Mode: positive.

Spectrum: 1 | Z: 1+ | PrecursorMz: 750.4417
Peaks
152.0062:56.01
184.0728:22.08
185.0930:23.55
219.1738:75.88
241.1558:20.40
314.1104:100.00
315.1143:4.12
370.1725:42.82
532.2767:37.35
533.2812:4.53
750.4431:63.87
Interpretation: Peaks explained: 314.1104 C14H17N3NaO4+, 219.1738 C15H23O+, 152.0062 C3H3N3NaO3+. Ion C44H61N3NaO6+, likely [M+Na]+ of C44H61N3O6; structure open. Confidence 0.84. RT 1873 s.
Structure candidates for C44H61N3O6 [M+Na]+, most likely first: CC(C)(C)c1cc(Cn2c(=O)n(Cc3cc(C(C)(C)C)c(O)c(C(C)(C)C)c3)c(=O)n(Cc3cc(C(C)(C)C)c(O)c(C(C)(C)C)c3)c2=O)ccc1O: 0.24 | CCCCc1cc(O)ccc1Cn1c(=O)n(Cc2cc(CCCC)c(O)c(CCCC)c2)c(=O)n(Cc2cc(CCCC)c(O)c(CCCC)c2)c1=O: 0.03 | other: 0.73

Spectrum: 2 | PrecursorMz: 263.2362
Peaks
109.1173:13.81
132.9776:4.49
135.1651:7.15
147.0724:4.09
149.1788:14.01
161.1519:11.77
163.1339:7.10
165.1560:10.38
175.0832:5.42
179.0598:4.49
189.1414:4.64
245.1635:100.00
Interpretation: Composition C18H31O+; not identified further. This scan alone may not settle the call. Much of the strong signal is not assigned to this ion. RT 1842 s.

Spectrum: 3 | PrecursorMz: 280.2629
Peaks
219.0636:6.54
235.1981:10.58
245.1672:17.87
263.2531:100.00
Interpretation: Ion formula probably C18H34NO+. Much of the strong signal is not assigned to this ion. RT 1701 s.

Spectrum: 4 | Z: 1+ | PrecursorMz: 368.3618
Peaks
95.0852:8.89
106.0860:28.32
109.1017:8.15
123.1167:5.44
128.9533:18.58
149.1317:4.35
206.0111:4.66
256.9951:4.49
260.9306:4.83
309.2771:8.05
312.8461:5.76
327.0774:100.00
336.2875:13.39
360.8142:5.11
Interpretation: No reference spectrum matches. No formula scored well. By mass alone: 123.1167 C9H15+, 106.0860 C4H12NO2+, 95.0852 C7H11+. RT 1772 s.

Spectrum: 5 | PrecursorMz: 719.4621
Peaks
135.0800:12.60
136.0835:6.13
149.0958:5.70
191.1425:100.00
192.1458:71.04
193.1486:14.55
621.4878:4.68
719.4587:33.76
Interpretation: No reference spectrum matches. No formula scored well. By mass alone: 149.0958 C10H13O+, 135.0800 C9H11O+. RT 1765 s.

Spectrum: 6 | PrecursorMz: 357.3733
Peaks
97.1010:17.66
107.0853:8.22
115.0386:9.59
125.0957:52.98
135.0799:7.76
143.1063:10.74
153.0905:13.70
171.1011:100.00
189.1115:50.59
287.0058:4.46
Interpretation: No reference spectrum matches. No formula scored well. By mass alone: 143.1063 C8H15O2+, 125.0957 C8H13O+, 97.1010 C7H13+. RT 1780 s.

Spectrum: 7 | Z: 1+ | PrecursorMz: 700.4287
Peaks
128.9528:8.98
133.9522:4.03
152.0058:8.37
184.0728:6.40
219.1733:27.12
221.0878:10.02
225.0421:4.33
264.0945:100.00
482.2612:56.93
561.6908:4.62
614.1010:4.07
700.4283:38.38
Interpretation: Ion formula probably C42H58N3O6+. Another ion of the same compound would help confirm this. RT 1766 s.

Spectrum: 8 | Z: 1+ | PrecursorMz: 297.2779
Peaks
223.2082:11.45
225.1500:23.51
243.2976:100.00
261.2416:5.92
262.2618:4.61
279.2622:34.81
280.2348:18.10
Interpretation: Ion formula probably C19H37O2+. This scan alone may not settle the call. Much of the strong signal is not assigned to this ion. RT 1693 s.

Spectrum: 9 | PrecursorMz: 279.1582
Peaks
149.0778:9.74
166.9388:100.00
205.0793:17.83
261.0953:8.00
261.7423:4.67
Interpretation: Composition C16H23O4+; not identified further. This scan alone may not settle the call. Much of the strong signal is not assigned to this ion. RT 1898 s.

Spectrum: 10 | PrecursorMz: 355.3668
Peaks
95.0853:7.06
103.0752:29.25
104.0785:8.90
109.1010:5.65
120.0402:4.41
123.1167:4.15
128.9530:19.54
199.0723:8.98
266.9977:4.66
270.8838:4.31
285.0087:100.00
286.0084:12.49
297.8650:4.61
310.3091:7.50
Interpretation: Reads as siloxane background ion. Confidence 0.95. RT 1847 s.

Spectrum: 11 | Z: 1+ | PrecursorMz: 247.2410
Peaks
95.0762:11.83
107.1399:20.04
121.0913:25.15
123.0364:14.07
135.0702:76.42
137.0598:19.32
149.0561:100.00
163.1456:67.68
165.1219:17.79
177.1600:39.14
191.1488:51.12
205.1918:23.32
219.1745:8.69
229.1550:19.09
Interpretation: Composition C18H31+; not identified further. This scan alone may not settle the call. Much of the strong signal is not assigned to this ion. RT 1844 s.

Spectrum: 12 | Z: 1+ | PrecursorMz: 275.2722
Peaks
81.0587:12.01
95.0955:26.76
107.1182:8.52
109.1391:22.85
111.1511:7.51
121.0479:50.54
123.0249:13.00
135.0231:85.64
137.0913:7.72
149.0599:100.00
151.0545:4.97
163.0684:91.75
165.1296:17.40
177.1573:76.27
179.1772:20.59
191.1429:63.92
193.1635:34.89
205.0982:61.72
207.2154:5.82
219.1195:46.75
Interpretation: Composition C20H35+; not identified further. This scan alone may not settle the call. Much of the strong signal is not assigned to this ion. RT 1776 s.

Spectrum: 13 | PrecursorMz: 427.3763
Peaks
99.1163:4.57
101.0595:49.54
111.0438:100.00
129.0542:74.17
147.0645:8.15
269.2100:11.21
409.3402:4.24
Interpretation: Fragment formulas: 129.0542 C6H9O3+, 111.0438 C6H7O2+. Ion C26H51O4+, likely [M+H]+ of C26H50O4; structure open. Likely class: Fatty Acyls. Confidence 0.99. RT 1744 s.
Structure candidates for C26H50O4 [M+H]+, most likely first: bis(8-methylnonyl) hexanedioate, CC(C)CCCCCCCOC(=O)CCCCC(=O)OCCCCCCCC(C)C: 0.21 | didecyl hexanedioate, CCCCCCCCCCOC(=O)CCCCC(=O)OCCCCCCCCCC: 0.08 | bis(5-methyl-2-propan-2-ylhexyl) hexanedioate, CC(C)CCC(COC(=O)CCCCC(=O)OCC(CCC(C)C)C(C)C)C(C)C: 0.03 | other: 0.68

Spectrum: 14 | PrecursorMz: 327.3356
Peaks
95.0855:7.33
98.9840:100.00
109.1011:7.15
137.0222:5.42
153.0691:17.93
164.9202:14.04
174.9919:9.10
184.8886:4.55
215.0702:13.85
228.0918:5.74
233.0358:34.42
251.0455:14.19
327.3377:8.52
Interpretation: Ion formula probably C20H43N2O+. Another ion of the same compound would help confirm this. RT 1742 s.

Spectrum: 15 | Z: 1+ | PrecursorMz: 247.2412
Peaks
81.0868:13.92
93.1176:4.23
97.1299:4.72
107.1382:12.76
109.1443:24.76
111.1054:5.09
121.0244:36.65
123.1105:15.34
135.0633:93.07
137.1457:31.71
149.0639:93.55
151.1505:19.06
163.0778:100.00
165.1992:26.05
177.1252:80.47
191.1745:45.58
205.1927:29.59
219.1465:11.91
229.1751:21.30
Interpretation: Composition C18H31+; not identified further. This scan alone may not settle the call. Much of the strong signal is not assigned to this ion. RT 1702 s.

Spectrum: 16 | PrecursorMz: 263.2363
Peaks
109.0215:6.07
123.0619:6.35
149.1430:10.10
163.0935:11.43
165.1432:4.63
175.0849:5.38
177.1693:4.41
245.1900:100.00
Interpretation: Ion formula probably C18H31O+. This scan alone may not settle the call. Much of the strong signal is not assigned to this ion. RT 1699 s.

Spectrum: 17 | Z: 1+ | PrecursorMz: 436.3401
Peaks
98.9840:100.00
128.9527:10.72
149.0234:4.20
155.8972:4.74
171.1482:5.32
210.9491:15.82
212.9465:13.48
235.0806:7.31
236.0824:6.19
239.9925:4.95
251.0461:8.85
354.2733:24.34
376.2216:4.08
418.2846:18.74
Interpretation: Ion formula probably C26H46NO4+. This scan alone may not settle the call. Much of the strong signal is not assigned to this ion. RT 1788 s.

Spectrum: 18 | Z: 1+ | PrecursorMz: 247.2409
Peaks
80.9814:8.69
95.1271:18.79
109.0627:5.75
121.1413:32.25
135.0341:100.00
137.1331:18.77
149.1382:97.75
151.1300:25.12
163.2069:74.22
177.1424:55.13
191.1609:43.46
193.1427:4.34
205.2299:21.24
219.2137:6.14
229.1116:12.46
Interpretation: Composition C18H31+; not identified further. This scan alone may not settle the call. Much of the strong signal is not assigned to this ion. RT 1784 s.

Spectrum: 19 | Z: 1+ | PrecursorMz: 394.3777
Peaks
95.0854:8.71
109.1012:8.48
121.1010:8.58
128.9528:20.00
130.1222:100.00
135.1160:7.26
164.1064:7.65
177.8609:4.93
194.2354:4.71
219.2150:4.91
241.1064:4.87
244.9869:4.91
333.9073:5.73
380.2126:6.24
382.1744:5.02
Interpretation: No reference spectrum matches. Candidate ion formulas, none certain: C24H48N3O+ (score 0.54, explains 52%). The first would be C24H47N3O as [M+H]+. By mass alone: 130.1222 C7H16NO+, 121.1010 C9H13+, 95.0854 C7H11+. RT 1864 s.

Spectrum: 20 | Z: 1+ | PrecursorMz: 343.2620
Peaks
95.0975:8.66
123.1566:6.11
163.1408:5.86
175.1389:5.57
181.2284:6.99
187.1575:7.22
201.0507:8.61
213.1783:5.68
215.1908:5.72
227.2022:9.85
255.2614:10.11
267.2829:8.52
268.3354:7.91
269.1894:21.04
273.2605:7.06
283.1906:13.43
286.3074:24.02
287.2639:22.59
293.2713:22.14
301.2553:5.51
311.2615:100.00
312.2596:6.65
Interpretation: Composition C23H35O2+; not identified further. This scan alone may not settle the call. RT 1807 s.

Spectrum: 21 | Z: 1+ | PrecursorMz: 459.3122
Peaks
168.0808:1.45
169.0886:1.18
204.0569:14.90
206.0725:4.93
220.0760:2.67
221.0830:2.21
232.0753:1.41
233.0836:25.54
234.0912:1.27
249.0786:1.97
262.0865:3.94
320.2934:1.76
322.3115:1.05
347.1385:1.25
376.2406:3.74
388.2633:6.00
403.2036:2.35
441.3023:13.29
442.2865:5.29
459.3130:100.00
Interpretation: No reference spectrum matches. Candidate ion formulas, none certain: C28H44ClN2O+ (score 0.32, explains 88%). Neutral losses: NH3 to 442.2865, H2O to 441.3023. RT 1819 s.

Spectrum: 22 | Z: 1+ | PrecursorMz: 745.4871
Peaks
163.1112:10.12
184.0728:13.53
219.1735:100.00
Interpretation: Ion formula probably C44H65N4O6+. Another ion of the same compound would help confirm this. Confidence 0.61. RT 1855 s.

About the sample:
Source: Mus musculus
Instrument: LTQ Orbitrap Velos
Method: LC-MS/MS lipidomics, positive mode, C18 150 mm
Strain: C57BL/6J
Treatment: West Nile virus E218A mutant
Material: brain cortex
Time: 4 days
Extract: MPLEx chloroform/methanol, lipid phase
Title: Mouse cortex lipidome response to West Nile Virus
